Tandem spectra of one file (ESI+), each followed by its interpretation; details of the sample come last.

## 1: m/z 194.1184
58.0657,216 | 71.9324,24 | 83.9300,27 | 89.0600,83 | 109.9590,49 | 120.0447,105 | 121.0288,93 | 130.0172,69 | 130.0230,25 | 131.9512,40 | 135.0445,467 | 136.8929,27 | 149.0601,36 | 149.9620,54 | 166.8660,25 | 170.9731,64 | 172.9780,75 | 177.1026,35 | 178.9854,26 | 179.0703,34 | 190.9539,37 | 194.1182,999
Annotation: Best ion formula, uncertain: C11H16NO2+. Confidence 0.75. tR 49 s.
Peak assignments: 58.0657 C3H8N+ | 120.0447 C7H6NO+ (loss of C4H10O) | 121.0288 C7H5O2+ (loss of C4H11N) | 135.0445 C8H7O2+ (loss of C3H9N) | 149.0601 C9H9O2+ (loss of C2H7N) | 194.1182 C11H16NO2+ precursor

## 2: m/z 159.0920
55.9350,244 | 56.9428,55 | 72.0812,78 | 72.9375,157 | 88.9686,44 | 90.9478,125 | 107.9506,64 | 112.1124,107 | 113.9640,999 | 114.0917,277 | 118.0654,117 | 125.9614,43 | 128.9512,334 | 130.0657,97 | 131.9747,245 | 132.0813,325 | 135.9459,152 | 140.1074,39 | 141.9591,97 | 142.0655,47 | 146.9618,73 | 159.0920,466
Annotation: Best ion formula, uncertain: C10H11N2+. Much of the strong signal is not assigned to this ion. tR 68 s.

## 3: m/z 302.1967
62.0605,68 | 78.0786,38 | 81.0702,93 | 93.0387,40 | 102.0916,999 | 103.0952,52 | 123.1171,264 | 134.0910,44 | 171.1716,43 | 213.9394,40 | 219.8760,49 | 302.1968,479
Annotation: [M+H]+ of C15H27NO5; best candidate, uncertain: CC1(C)CC(OC(=O)CCC(=O)O)CC(C)(C)N1CCO. Confidence 0.63. tR 49 s.
Possible structures for C15H27NO5 [M+H]+ (probability): CC1(C)CC(OC(=O)CCC(=O)O)CC(C)(C)N1CCO: 63% | CC1(C)CC(O)CC(C)(C)N1CCOC(=O)CCC(=O)O: 5% | CCON1C(C)(C)CC(OC(=O)CCC(=O)O)CC1(C)C: 4% | CC(O)N1C(C)(C)CC(OC(=O)CCC(=O)O)CC1(C)C: 3% | none of these: 25%
Peak assignments: 62.0605 C2H8NO+ | 81.0702 C6H9+ | 102.0916 C5H12NO+ | 123.1171 C9H15+ | 302.1968 C15H28NO5+ precursor

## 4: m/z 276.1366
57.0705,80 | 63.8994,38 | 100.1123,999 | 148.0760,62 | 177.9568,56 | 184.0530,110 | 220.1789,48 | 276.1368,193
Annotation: Low-mass fragments fit 100.1123 C6H14N+, 57.0705 C4H9+. Tentative formulas, best first: C12H23NO4P+ (score 0.44, explains 61%). tR 63 s.

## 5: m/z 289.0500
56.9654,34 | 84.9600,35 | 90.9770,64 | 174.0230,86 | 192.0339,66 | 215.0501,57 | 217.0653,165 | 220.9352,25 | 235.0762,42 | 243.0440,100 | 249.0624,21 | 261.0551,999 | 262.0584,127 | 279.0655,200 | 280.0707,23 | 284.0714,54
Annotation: Mass differences fit CO to 261.0551. Tentative formulas, best first: C10H13N2O6S+ (score 0.10, explains 42%). tR 65 s.

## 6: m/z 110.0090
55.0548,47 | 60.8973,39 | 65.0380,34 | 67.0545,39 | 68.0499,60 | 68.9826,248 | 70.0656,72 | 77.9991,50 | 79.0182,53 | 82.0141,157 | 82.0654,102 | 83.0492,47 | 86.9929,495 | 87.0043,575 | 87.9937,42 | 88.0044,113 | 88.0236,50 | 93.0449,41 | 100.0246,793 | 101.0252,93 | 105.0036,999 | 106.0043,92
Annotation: Likely magnesium adduct ion: MgC3H4NO2+. Confidence 0.96. tR 60 s.

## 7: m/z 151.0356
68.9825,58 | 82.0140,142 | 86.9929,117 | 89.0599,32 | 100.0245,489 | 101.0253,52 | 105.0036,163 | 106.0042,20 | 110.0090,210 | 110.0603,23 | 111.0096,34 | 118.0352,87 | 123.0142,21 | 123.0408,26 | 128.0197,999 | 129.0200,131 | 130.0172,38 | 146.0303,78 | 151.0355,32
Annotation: Likely magnesium adduct ion: MgC5H7N2O2+. Confidence 0.79. tR 47 s.

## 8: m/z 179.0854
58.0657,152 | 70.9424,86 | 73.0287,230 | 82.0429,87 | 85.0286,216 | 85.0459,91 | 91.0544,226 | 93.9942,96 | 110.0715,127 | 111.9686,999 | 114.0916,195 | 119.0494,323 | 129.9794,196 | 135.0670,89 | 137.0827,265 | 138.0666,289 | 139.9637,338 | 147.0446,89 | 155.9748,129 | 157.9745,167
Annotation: Low-mass fragments fit 114.0916 C6H12NO+, 73.0287 C3H5O2+, 58.0657 C3H8N+. tR 38 s.

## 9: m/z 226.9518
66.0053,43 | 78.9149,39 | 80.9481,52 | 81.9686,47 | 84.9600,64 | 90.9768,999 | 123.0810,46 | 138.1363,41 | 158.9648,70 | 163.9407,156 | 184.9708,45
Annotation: Reads as inorganic or metal-containing ion. Confidence 0.80. tR 56 s.

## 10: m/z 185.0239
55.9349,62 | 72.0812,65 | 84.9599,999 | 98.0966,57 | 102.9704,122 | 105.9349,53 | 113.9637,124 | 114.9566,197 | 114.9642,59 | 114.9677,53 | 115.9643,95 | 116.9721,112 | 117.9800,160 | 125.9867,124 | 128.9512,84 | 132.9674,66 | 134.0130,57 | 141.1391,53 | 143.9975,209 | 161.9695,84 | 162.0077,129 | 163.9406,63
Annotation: Reads as inorganic or metal-containing ion. Confidence 0.80. tR 64 s.

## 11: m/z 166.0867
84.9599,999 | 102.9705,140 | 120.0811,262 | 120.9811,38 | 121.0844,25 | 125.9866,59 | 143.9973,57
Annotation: The ion is C9H12NO2+. Much of the strong signal is not assigned to this ion. tR 45 s.

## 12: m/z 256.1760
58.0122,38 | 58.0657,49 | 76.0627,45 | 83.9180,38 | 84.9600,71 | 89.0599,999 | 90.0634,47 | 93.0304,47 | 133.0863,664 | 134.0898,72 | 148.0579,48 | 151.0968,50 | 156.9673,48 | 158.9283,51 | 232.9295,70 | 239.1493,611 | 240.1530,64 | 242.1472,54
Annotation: [M+NH4]+ of C10H22O6, probably pentaethylene glycol, OCCOCCOCCOCCOCCO. Likely class: Organooxygen compounds. Confidence 0.88. tR 59 s.
Possible structures for C10H22O6 [M+NH4]+ (probability): pentaethylene glycol, OCCOCCOCCOCCOCCO: 88% | none of these: 12%
Peak assignments: 89.0599 C4H9O2+ (*CCOCCO) | 133.0863 C6H13O3+ (*CCOCCOCCO) | 151.0968 C6H15O4+ (*OCCOCCOCCO) | 239.1493 C10H23O6+ (loss of NH3)

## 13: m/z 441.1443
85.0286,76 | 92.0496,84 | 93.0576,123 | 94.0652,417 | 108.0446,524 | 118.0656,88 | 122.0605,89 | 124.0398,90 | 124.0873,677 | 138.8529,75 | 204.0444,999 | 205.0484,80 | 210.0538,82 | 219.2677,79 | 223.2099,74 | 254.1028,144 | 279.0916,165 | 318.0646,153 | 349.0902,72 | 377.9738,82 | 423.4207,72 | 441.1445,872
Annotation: [M+H]+ of C18H24N4O7S, probably Cc1cc(C)nc(NS(=O)(=O)c2ccc(NC3OC(CO)C(O)C(O)C3O)cc2)n1. Likely class: Benzene and substituted derivatives. Confidence 0.70. tR 66 s.
Possible structures for C18H24N4O7S [M+H]+ (probability): Cc1cc(C)nc(NS(=O)(=O)c2ccc(NC3OC(CO)C(O)C(O)C3O)cc2)n1: 70% | none of these: 30%
Peak assignments: 85.0286 C4H5O2+ | 92.0496 C6H6N+ | 93.0576 C6H7N+• | 94.0652 C6H8N+ | 108.0446 C6H6NO+ | 118.0656 C8H8N+ | 122.0605 C7H8NO+ | 124.0398 C6H6NO2+ | 124.0873 C6H10N3+ (*Nc1nc(C)cc(C)n1) | 254.1028 C12H16NO5+ (*c1ccc(NC2OC(CO)C(O)C(O)C2O)cc1) | 279.0916 C12H15N4O2S+ (*Nc1ccc(S(=O)(=O)Nc2nc(C)cc(C)n2)cc1) | 318.0646 C12H16NO7S+ (*S(=O)(=O)c1ccc(NC2OC(CO)C(O)C(O)C2O)cc1) | 441.1445 C18H25N4O7S+ precursor

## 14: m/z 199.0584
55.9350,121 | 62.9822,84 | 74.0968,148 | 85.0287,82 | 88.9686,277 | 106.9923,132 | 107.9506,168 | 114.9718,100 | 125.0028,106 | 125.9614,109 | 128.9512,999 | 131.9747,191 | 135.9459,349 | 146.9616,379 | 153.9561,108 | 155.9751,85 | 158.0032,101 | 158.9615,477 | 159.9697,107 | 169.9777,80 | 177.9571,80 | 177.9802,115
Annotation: Reads as inorganic or metal-containing ion. Confidence 0.80. tR 62 s.

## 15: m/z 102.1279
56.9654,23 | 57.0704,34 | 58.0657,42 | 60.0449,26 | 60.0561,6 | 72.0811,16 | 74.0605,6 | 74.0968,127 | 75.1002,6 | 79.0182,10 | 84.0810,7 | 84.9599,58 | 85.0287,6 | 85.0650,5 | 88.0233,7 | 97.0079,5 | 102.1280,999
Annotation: Ion C6H16N+, likely [M+H]+ of C6H15N; structure open. Likely class: Organonitrogen compounds. Confidence 0.84. tR 51 s.
Possible structures for C6H15N [M+H]+ (probability): Triethylamine, CCN(CC)CC: 61% | none of these: 39%
Peak assignments: 57.0704 C4H9+ (loss of C2H7N) | 58.0657 C3H8N+ (loss of C3H8) | 72.0811 C4H10N+ (loss of C2H6) | 74.0968 C4H12N+ (loss of C2H4) | 102.1280 C6H16N+ precursor

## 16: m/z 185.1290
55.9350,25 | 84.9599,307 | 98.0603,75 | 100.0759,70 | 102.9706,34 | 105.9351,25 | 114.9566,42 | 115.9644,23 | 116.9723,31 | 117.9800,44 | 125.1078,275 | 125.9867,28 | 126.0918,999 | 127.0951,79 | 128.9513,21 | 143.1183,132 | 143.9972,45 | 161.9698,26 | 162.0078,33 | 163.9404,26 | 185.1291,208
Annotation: [M+H]+ of C9H16N2O2; best candidate, uncertain: N-[3-(2-oxopyrrolidin-1-yl)propyl]acetamide, CC(=O)NCCCN1CCCC1=O. Confidence 0.51. tR 42 s.
Possible structures for C9H16N2O2 [M+H]+ (probability): N-[3-(2-oxopyrrolidin-1-yl)propyl]acetamide, CC(=O)NCCCN1CCCC1=O: 51% | none of these: 49%
Peak assignments: 98.0603 C5H8NO+ (loss of C4H9NO) | 100.0759 C5H10NO+ (loss of C4H7NO) | 125.1078 C7H13N2+ (loss of C2H4O2) | 126.0918 C7H12NO+ (loss of C2H5NO) | 143.1183 C7H15N2O+ (loss of C2H2O) | 185.1291 C9H17N2O2+ precursor

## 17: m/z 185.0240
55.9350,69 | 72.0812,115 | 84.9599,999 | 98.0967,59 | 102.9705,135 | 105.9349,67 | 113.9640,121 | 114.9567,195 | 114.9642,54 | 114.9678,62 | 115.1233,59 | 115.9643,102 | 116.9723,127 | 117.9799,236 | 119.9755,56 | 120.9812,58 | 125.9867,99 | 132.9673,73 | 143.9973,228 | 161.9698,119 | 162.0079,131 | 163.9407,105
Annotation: Reads as inorganic or metal-containing ion. Confidence 0.80. tR 40 s.

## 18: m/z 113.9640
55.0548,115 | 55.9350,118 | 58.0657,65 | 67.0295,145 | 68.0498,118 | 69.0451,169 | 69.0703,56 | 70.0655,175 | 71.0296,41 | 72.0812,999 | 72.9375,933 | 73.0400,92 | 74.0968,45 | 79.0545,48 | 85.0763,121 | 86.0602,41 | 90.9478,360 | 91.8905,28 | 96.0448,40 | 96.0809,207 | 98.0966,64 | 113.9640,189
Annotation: Likely iron adduct ion: FeC2H4NO+. A better scan would help confirm this. Confidence 0.95. tR 58 s.

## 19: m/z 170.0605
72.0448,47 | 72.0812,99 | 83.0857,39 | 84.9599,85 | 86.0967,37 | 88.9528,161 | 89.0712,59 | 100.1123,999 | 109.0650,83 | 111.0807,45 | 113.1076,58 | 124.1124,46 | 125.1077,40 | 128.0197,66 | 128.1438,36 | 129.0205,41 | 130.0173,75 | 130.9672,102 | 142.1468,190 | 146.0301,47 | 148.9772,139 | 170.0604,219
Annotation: The ion is C11H8NO+. This ion alone may not settle the call. Much of the strong signal is not assigned to this ion. tR 68 s.

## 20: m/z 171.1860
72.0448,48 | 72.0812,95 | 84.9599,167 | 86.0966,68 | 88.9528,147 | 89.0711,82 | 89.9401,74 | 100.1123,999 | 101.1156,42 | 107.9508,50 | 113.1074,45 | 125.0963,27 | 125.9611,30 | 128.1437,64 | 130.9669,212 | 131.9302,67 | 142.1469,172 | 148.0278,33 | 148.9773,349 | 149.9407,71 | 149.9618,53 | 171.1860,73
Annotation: Ion C10H23N2+, likely [M+H]+ of C10H22N2; structure open. Confidence 0.86. tR 59 s.
Possible structures for C10H22N2 [M+H]+ (probability): N,N,N',N'-tetraethylethene-1,2-diamine, CCN(C=CN(CC)CC)CC: 17% | none of these: 83%
Peak assignments: 72.0812 C4H10N+ (loss of C6H13N) | 86.0966 C5H12N+ (loss of C5H11N) | 100.1123 C6H14N+ (loss of C4H9N) | 113.1074 C6H13N2+ (loss of C4H10) | 128.1437 C8H18N+ (loss of C2H5N) | 171.1860 C10H23N2+ precursor

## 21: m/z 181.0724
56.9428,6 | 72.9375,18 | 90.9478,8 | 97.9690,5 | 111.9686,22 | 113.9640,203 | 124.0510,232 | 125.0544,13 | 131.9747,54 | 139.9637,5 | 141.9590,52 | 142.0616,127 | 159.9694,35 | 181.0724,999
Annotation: [M+H]+ of C7H8N4O2, probably Theophylline, Cn1c(=O)c2[nH]cnc2n(C)c1=O. Likely class: Imidazopyrimidines. Confidence 0.86. tR 64 s.
Possible structures for C7H8N4O2 [M+H]+ (probability): Theophylline, Cn1c(=O)c2[nH]cnc2n(C)c1=O: 86% | Paraxanthine, Cn1c(O)nc2ncn(C)c2c1=O: 7% | none of these: 7%
Peak assignments: 124.0510 C5H6N3O+ (loss of C2H3NO) | 142.0616 C5H8N3O2+ (loss of C2HN) | 181.0724 C7H9N4O2+ precursor

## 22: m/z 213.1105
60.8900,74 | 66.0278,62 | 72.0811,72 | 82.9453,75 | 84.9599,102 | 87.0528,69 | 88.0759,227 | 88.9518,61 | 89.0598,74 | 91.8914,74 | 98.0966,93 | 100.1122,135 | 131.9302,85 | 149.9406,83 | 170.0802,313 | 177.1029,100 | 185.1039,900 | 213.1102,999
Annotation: Best ion formula, uncertain: C9H18NaO4+. The call may need more than this one scan. Much of the strong signal is not assigned to this ion. tR 42 s.

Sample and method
Organism: Homo sapiens
Acquired on: Q Exactive
Material: serum
Project: U19 T1000 Serum Untargeted Metabolomics
Tags: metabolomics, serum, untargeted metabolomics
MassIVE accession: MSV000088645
